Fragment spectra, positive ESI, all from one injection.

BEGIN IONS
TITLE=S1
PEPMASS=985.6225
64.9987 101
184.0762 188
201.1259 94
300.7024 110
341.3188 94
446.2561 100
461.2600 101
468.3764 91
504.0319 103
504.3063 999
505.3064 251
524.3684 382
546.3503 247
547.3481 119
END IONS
Best ion formula, uncertain: C46H96N2NaO14P2+. This scan alone may not settle the call. Retention time: 447 s.
Assigned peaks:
- 184.0762: C12H10NO+

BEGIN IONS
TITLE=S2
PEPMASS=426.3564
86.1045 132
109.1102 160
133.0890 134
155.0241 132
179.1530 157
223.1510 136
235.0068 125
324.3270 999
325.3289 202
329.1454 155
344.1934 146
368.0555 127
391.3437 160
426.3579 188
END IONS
Best ion formula, uncertain: C25H48NO4+. Some main peaks are unassigned, so the spectrum may be mixed. Retention time: 452 s.

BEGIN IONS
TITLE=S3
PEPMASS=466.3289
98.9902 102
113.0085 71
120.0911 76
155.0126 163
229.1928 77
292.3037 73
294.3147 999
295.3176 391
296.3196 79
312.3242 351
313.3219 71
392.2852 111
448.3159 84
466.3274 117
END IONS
Probably LPE O-18:1, C23H48NO6P, as [M+H]+. Retention time: 458 s.
Assigned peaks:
- 294.3147: C20H40N+ (C3H9O6P lost)
- 312.3242: C20H42NO+ (C3H7O5P lost)
- 448.3159: C23H47NO5P+ (H2O lost)
- 466.3274: C23H49NO6P+ (precursor)

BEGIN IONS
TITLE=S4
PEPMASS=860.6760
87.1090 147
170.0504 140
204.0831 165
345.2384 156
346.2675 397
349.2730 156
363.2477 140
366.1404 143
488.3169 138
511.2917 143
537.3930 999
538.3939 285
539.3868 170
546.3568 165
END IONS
Best ion formula, uncertain: C55H90NO6+. Retention time: 459 s.

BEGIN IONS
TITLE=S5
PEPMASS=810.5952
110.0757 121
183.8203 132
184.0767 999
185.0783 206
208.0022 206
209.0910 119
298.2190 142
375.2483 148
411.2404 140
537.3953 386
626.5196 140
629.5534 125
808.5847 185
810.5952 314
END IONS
Tentatively the lipid PC 38:4 (C46H84NO8P, [M+H]+). This scan alone may not settle the call. Retention time: 461 s.
Assigned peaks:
- 184.0767: C12H10NO+
- 537.3953: C31H56NO4P+•
- 810.5952: C46H85NO8P+ (precursor)

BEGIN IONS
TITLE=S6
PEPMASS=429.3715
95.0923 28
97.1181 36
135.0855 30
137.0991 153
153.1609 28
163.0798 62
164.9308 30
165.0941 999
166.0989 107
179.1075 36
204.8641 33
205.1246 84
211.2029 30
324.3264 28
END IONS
Ion formula C29H49O2+; adduct and structure open. This scan alone may not settle the call. Some main peaks are unassigned, so the spectrum may be mixed. Retention time: 467 s.

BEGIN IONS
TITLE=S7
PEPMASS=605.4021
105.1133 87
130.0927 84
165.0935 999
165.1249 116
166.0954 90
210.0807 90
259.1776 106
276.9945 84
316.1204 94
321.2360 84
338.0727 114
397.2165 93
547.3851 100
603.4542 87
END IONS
Best ion formula, uncertain: C35H57O8+. This scan alone may not settle the call. Some main peaks are unassigned, so the spectrum may be mixed. Retention time: 468 s.

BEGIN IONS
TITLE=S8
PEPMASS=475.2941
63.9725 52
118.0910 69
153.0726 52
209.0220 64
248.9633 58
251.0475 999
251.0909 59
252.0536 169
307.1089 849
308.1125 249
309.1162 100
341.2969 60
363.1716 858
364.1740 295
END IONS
Tentatively bis(2,4-ditert-butylphenyl) hydrogen phosphate, CC(C)(C)c1ccc(OP(=O)(O)Oc2ccc(C(C)(C)C)cc2C(C)(C)C)c(C(C)(C)C)c1 (C28H43O4P, [M+H]+). Class: Organic phosphoric acids and derivatives. Retention time: 519 s.
Assigned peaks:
- 307.1089: C16H20O4P+ (C12H24 lost)
- 363.1716: C20H28O4P+ (C8H16 lost)
Chance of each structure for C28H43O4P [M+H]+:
- bis(2,4-ditert-butylphenyl) hydrogen phosphate, CC(C)(C)c1ccc(OP(=O)(O)Oc2ccc(C(C)(C)C)cc2C(C)(C)C)c(C(C)(C)C)c1 (0.68)
- other (0.32)

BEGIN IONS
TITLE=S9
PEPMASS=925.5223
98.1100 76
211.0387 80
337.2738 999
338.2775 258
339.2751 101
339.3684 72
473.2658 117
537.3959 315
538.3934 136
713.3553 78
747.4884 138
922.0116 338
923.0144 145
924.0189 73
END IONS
[M+H]+ of C45H82O15P2; probably CCCCCC=CCC=CCCCCCCCC(=O)OCC(O)COP(=O)(O)OCC(O)COP(=O)(O)OCC(O)COC(=O)CCCCCCCC=CCC=CCCCCC or a near isomer. This scan alone may not settle the call. Retention time: 537 s.
Assigned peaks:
- 211.0387: C13H7O3+
- 337.2738: C21H37O3+
Chance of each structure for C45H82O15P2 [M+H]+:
- CCCCCC=CCC=CCCCCCCCC(=O)OCC(O)COP(=O)(O)OCC(O)COP(=O)(O)OCC(O)COC(=O)CCCCCCCC=CCC=CCCCCC (0.31)
- DLCL 36:4, CCCCCC=CC=CCCCCCCCCC(=O)OCC(O)COP(=O)(O)OCC(O)COP(=O)(O)OCC(O)COC(=O)CCCCCCCCC=CC=CCCCCC (0.04)
- CCC=CCC=CCC=CCCCCCCCC(=O)OCC(O)COP(=O)(O)OCC(O)COP(=O)(O)OCC(O)COC(=O)CCCCCCCC=CCCCCCCCC (0.03)
- other (0.62)

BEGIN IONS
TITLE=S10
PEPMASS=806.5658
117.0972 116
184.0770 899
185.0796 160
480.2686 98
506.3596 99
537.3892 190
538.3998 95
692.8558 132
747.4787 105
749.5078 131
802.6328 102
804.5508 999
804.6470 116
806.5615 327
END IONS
Best ion formula, uncertain: C46H81NO8P+. Retention time: 541 s.

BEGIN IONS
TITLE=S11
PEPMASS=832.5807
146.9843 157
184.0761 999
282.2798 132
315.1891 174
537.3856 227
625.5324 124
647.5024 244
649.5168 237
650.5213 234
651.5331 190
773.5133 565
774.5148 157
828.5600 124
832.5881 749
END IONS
Best ion formula, uncertain: C46H84NNaO8P+. Class: Glycerophospholipids. Retention time: 542 s.
Assigned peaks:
- 146.9843: C4H4O4P+
- 184.0761: C12H10NO+
- 282.2798: C18H36NO+
- 650.5213: C37H74NNaO4P+ (C9H10O4 lost)
- 773.5133: C43H75NaO8P+ (C3H9N lost)
- 832.5881: C46H84NNaO8P+ (precursor)

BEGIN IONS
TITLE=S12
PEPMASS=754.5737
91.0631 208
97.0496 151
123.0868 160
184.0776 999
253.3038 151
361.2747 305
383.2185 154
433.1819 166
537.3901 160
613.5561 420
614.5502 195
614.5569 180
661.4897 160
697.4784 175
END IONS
Best ion formula, uncertain: C43H81NO7P+. Retention time: 552 s.

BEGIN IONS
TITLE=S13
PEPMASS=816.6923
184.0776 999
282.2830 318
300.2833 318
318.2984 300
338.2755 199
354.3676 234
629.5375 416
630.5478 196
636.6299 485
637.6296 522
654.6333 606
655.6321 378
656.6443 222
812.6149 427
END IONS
Best ion formula, uncertain: C47H94NO9+. Retention time: 562 s.

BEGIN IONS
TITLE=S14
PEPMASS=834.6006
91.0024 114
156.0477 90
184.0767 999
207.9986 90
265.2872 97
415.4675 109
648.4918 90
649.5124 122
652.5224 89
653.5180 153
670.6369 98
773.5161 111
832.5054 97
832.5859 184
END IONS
Probably PC 40:6, C48H84NO8P, as [M+H]+. Retention time: 577 s.
Assigned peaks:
- 91.0024: C2H3O4+
- 184.0767: C12H10NO+

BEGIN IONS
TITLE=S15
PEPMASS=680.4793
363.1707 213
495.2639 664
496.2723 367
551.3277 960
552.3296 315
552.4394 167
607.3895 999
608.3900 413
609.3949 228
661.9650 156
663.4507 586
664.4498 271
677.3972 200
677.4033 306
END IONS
Best ion formula, uncertain: C42H67NO4P+. Class: Organic phosphoric acids and derivatives. Retention time: 603 s.
Assigned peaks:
- 363.1707: C20H28O4P+
- 495.2639: C30H40O4P+ (C12H27N lost)
- 496.2723: C30H41O4P+•
- 551.3277: C34H48O4P+ (C8H19N lost)
- 607.3895: C38H56O4P+ (C4H11N lost)
- 663.4507: C42H64O4P+ (NH3 lost)
- 664.4498: C41H63NO4P+ (CH4 lost)

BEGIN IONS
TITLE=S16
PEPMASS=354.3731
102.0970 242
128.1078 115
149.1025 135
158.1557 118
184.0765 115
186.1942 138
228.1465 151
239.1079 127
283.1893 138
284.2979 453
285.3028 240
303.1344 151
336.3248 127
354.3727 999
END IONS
Ion formula C23H48NO+; adduct and structure open. This scan alone may not settle the call. Some main peaks are unassigned, so the spectrum may be mixed. Retention time: 622 s.

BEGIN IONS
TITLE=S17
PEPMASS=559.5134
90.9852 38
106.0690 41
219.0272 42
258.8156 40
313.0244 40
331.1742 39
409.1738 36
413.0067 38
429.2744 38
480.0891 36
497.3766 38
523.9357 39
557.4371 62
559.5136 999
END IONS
Best ion formula, uncertain: C34H68N2NaO2+. This ion alone may not settle the call. Retention time: 647 s.

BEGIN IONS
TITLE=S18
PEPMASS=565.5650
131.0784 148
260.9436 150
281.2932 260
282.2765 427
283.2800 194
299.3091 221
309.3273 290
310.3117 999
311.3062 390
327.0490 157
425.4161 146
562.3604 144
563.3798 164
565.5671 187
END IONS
Best ion formula, uncertain: C36H73N2O2+. Some main peaks are unassigned, so the spectrum may be mixed. Retention time: 655 s.

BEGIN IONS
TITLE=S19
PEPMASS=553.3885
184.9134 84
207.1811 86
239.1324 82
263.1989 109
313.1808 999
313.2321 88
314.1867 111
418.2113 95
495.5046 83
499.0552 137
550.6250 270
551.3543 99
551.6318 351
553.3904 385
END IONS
Tentatively vitamin e succinate, Cc1c(C)c2c(c(C)c1OC(=O)CCC(=O)O)CCC(C)(CCCC(C)CCCC(C)CCCC(C)C)O2 or a related isomer (C33H54O5, [M+Na]+). This scan alone may not settle the call. Retention time: 665 s.
Assigned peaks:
- 263.1989: C15H28NaO2+
- 313.1808: C20H25O3+
- 553.3904: C33H54NaO5+ (precursor)
Chance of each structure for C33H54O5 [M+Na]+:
- vitamin e succinate, Cc1c(C)c2c(c(C)c1OC(=O)CCC(=O)O)CCC(C)(CCCC(C)CCCC(C)CCCC(C)C)O2 (0.56)
- CC(=O)Oc1c(C)c(C)c2c(c1C)CC(OC(C)=O)C(C)(CCCC(C)CCCC(C)CCCC(C)C)O2 (0.03)
- other (0.41)

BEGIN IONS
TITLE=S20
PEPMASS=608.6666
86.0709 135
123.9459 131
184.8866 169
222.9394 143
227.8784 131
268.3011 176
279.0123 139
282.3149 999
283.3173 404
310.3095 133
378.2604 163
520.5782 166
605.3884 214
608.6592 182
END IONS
Best ion formula, uncertain: C41H86NO+. This scan alone may not settle the call. Some main peaks are unassigned, so the spectrum may be mixed. Retention time: 747 s.

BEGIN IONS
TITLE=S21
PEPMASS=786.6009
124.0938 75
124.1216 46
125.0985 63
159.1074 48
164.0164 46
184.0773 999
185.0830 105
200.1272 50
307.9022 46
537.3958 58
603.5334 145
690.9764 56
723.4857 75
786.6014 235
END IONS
Ion formula C44H85NO8P+; adduct and structure open. Retention time: 789 s.

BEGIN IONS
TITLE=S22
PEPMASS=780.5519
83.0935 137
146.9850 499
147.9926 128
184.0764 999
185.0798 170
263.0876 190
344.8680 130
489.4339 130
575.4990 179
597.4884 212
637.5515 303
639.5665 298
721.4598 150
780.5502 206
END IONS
Probably PC 36:5, C44H78NO8P, as [M+H]+. Retention time: 796 s.
Assigned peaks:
- 146.9850: C4H4O4P+
- 184.0764: C12H10NO+
- 263.0876: C7H20O8P+
- 489.4339: C35H55N+•
- 637.5515: C43H73O3+ (CH6NO5P lost)
- 780.5502: C44H79NO8P+ (precursor)

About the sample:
Source: Mus musculus
Acquired on: maXis
Sample: health: healthy; sex: female; method: extraction ethanol-water (9:1); C18 positive ESI; genotype: germ free; extract: ethanol-water (9:1)
Title: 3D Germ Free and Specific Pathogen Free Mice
